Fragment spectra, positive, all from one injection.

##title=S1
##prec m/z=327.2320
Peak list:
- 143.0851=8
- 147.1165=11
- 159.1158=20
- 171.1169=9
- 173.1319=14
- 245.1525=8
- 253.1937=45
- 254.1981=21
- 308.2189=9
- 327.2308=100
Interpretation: Assigned ions: 253.1937 C19H25+, 159.1158 C12H15+. Tentative composition C22H31O2+. Confidence 0.88. Eluted at 4.9 min.

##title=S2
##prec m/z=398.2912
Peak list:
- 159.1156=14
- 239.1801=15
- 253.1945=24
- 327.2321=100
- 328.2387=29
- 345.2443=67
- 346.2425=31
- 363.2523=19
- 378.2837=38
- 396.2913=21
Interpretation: Mass differences fit HF to 378.2837. Eluted at 5.0 min.

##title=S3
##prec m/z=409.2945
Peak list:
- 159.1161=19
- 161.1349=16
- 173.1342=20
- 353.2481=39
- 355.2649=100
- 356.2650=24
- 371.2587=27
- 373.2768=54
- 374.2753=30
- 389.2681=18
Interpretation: Fragments with one fitting formula: 159.1161 C12H15+. Eluted at 5.0 min.

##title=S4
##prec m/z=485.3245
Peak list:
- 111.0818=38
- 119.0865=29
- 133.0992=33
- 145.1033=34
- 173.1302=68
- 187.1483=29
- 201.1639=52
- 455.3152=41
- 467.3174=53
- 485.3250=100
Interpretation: Not annotated. Eluted at 5.0 min.

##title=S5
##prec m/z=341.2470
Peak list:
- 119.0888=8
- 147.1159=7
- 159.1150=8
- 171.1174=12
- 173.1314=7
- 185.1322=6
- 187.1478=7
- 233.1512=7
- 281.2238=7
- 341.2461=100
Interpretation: Tentative composition C23H33O2+. A better scan would help confirm this. Eluted at 5.0 min.

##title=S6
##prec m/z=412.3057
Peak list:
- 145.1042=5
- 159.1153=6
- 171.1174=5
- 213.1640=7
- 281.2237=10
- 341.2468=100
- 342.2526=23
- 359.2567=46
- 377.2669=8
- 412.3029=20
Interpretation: [M+NH4]+ of C23H38O5; best candidate, uncertain: Norcholic acid, CC(CC(=O)O)C1CCC2C3C(O)CC4CC(O)CCC4(C)C3CC(O)C12C. Class: Steroids and steroid derivatives. A better scan would help confirm this. Confidence 0.58. Eluted at 5.1 min.
Chance of each structure for C23H38O5 [M+NH4]+: Norcholic acid, CC(CC(=O)O)C1CCC2C3C(O)CC4CC(O)CCC4(C)C3CC(O)C12C (58%) | Noravicholic acid, CC(CC(=O)O)C1C(O)CC2C3C(O)CC4CC(O)CCC4(C)C3CCC21C (8%) | CC(CCC(=O)O)C1CCC2C1C(O)CC1C2C(O)CC2CC(O)CCC21C (4%) | CC12CCC(O)CC1CC(O)C1C2CC(O)C2(C)C(CCCC(=O)O)CCC12 (3%) | CC(CCC(=O)O)C1CCC2C3C(O)CC4CC(O)CCC4C3CC(O)C12C (3%) | something else (24%)

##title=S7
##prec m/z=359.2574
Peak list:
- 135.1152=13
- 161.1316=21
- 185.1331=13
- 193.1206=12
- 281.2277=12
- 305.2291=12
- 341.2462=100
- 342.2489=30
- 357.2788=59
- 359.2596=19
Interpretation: Mass differences fit H2O to 341.2462. Ion formula C23H35O3+; adduct and structure open. A better scan would help confirm this. Eluted at 5.1 min.

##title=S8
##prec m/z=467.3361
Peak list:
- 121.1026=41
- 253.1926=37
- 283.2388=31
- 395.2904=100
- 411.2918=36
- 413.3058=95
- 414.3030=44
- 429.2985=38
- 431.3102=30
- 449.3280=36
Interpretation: Ion formula C27H47O6+; adduct and structure open. Much of the strong signal is not assigned to this ion. Eluted at 5.1 min.

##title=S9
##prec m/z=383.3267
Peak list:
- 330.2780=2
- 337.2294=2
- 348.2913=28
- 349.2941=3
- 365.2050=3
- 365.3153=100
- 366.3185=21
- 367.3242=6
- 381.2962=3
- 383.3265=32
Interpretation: Mass differences fit H2O to 365.3153. Tentative composition C22H43N2O3+. A better scan would help confirm this. Confidence 0.83. Eluted at 5.1 min.

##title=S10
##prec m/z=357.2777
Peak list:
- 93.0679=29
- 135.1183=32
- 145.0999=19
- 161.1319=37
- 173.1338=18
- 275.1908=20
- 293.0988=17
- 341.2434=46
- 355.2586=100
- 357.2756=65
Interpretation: Fragments with one fitting formula: 161.1319 C12H17+. Eluted at 5.1 min.

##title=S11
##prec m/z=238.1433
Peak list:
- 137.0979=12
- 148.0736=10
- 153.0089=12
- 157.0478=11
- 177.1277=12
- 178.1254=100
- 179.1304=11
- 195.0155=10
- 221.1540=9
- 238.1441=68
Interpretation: Tentative composition C13H20NO3+. This spectrum alone may not be enough to confirm it. Much of the strong signal is not assigned to this ion. Eluted at 5.1 min.

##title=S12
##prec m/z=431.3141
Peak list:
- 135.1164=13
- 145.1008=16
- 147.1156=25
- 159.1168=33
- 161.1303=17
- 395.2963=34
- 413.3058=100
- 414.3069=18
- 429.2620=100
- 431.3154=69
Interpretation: Fragment formulas: 413.3058 C27H41O3+, 159.1168 C12H15+, 147.1156 C11H15+, 145.1008 C11H13+. Tentative composition C27H43O4+. Confidence 0.63. Eluted at 5.2 min.

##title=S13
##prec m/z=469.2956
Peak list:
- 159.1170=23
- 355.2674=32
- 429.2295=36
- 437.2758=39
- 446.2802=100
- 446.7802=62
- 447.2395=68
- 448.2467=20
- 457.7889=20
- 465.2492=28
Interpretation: Fragments with one fitting formula: 159.1170 C12H15+. Eluted at 5.2 min.

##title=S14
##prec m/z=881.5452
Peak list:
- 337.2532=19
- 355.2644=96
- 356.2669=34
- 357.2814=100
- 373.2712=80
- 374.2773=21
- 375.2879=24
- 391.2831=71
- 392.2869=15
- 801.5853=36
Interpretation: No annotation. Eluted at 5.2 min.

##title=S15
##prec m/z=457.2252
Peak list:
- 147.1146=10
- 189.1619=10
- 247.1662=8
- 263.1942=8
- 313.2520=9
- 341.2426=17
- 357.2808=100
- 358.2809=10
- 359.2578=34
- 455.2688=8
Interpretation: Assigned ions: 359.2578 C23H35O3+, 313.2520 C22H33O+. Tentative composition C23H37O7S+. Much of the strong signal is not assigned to this ion. Eluted at 5.2 min.

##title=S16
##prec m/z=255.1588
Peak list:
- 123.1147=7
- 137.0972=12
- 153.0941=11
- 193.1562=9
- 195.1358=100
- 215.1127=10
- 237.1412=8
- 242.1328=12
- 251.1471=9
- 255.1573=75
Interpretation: No confident match or formula. Eluted at 5.3 min.

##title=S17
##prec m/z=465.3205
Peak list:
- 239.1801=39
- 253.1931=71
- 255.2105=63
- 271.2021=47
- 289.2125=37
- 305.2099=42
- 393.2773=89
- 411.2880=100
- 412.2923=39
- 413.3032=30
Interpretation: Mass differences fit 3 H2O to 411.2880. Main product ions: 411.2880 C27H39O3+, 393.2773 C27H37O2+. Tentative composition C27H45O6+. Eluted at 5.3 min.

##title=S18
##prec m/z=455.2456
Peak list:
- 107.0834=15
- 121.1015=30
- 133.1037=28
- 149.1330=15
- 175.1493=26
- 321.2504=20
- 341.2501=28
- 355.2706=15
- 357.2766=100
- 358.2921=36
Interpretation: Main product ions: 341.2501 C20H37O2S+, 149.1330 C11H17+, 133.1037 C7H17S+, 121.1015 C9H13+. C24H39O6S+; most likely C24H38O6S as [M+H]+. No structure assigned. Eluted at 5.3 min.

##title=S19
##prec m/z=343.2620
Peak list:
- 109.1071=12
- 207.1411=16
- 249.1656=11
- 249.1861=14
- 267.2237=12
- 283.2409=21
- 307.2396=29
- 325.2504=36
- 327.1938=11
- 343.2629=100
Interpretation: Mass differences fit H2O to 325.2504, 2 H2O to 307.2396, C2H4O2 to 283.2409. Tentative composition C23H35O2+. A better scan would help confirm this. Eluted at 5.3 min.

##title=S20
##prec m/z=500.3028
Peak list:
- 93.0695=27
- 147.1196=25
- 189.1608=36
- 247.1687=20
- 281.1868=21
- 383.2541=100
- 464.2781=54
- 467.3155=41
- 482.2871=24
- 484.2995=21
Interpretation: Tentative composition C26H46NO6S+. Eluted at 5.3 min.

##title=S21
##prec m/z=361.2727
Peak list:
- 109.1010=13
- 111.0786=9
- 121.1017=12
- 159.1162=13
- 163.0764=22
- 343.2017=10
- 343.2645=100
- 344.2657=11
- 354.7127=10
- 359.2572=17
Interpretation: Main product ions: 159.1162 C12H15+, 109.1010 C8H13+. Tentative composition C23H37O3+. Eluted at 5.3 min.

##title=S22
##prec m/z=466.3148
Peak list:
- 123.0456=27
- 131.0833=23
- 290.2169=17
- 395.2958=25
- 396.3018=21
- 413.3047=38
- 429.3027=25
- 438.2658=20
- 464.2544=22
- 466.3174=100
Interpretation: Tentative composition C26H44NO6+. A better scan would help confirm this. Much of the strong signal is not assigned to this ion. Eluted at 5.4 min.

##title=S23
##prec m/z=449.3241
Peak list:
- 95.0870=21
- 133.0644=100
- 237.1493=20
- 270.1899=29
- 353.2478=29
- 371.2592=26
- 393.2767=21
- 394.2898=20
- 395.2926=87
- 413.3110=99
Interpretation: Mass differences fit 3 H2O to 395.2926. Eluted at 5.4 min.

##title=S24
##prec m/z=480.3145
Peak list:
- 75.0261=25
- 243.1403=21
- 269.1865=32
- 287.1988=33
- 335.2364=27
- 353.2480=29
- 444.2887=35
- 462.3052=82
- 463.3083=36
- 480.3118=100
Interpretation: Main product ions: 353.2480 C24H33O2+, 335.2364 C24H31O+, 243.1403 C13H23O2S+, 75.0261 C3H7S+. Tentative composition C27H46NO4S+. Eluted at 5.4 min.

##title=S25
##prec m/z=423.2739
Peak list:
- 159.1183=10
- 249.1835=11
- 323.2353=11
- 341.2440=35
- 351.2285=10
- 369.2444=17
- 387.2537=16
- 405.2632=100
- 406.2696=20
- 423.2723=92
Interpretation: Mass differences fit H2O to 405.2632, 2 H2O to 387.2537. Fragments: 405.2632 C24H37O5+, 387.2537 C24H35O4+, 323.2353 C23H31O+, 249.1835 C16H25O2+. C24H39O6+; most likely C24H38O6 as [M+H]+. No structure assigned. Confidence 0.84. Eluted at 5.4 min.

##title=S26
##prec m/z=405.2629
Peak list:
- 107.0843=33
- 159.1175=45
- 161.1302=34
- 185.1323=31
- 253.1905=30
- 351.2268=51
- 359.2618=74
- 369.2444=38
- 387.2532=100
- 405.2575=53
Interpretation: Unassigned. Eluted at 5.4 min.

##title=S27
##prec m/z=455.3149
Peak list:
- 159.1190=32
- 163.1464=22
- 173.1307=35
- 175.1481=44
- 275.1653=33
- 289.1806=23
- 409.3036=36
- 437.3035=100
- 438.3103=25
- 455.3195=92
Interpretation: Mass differences fit H2O to 437.3035. Eluted at 5.5 min.

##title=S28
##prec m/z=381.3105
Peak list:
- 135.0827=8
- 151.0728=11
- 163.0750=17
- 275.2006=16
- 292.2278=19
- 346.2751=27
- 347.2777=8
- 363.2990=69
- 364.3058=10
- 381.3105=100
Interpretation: Mass differences fit H2O to 363.2990. Main product ions: 363.2990 C22H39N2O2+, 163.0750 C10H11O2+. Tentative composition C22H41N2O3+. Eluted at 5.5 min.

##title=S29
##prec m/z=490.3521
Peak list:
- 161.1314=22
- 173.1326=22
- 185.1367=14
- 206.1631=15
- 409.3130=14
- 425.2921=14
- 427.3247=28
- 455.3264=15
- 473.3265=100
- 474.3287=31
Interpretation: Mass differences fit NH3 to 473.3265. Peaks explained: 473.3265 C29H45O5+, 173.1326 C13H17+. Tentative composition C29H48NO5+. Eluted at 5.5 min.

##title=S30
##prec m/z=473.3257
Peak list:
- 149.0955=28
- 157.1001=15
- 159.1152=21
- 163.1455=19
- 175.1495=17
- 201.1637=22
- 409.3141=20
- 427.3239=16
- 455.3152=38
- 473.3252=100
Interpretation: Mass differences fit H2O to 455.3152. Fragments: 455.3152 C29H43O4+, 201.1637 C15H21+, 157.1001 C12H13+, 149.0955 C10H13O+. Ion formula C29H45O5+; adduct and structure open. Eluted at 5.5 min.

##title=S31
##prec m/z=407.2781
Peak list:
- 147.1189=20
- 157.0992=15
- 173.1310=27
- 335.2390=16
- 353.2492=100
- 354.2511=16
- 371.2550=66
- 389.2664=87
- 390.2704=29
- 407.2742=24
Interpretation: Mass differences fit H2O to 389.2664. Ion formula C24H39O5+; adduct and structure open. Eluted at 5.5 min.

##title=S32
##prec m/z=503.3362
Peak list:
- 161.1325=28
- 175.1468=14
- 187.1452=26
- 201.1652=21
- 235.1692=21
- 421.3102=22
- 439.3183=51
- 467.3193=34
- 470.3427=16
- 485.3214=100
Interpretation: Main product ions: 439.3183 C29H43O3+, 421.3102 C29H41O2+, 161.1325 C12H17+. C30H47O6+; most likely C30H46O6 as [M+H]+. No structure assigned. Eluted at 5.5 min.

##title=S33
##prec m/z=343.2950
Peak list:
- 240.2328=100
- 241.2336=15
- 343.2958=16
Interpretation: Tentative composition C19H39N2O3+. This spectrum alone may not be enough to confirm it. Eluted at 5.5 min.

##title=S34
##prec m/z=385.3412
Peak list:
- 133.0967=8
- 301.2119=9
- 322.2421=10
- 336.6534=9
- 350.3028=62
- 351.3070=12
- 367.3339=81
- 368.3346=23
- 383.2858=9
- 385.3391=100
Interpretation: Mass differences fit H2O + NH3 to 350.3028. Fragments with one fitting formula: 133.0967 C5H13N2O2+. Eluted at 5.5 min.

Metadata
Source: Mus musculus
Instrument: Bruker impact HD (Q-TOF)
Time: embryonic day 15.5
Data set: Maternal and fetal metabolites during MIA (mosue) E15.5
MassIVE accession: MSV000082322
